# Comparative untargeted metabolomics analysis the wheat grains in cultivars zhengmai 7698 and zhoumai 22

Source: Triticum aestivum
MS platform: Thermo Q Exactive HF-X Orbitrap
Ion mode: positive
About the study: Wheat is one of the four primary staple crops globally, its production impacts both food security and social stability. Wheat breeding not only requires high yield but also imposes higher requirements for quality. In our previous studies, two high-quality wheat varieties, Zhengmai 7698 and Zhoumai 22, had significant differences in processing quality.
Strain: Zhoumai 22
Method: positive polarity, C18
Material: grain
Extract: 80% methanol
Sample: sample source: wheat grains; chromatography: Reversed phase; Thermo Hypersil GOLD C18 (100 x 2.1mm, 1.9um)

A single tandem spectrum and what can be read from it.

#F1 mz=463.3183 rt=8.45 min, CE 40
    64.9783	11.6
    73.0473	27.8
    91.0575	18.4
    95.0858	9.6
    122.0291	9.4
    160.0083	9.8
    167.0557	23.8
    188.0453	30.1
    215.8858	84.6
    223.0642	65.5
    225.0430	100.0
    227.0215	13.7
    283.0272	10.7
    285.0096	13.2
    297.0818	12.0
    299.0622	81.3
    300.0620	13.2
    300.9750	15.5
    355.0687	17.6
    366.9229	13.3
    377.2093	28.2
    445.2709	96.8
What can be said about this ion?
Reads as siloxane background ion. The spectrum may be mixed.
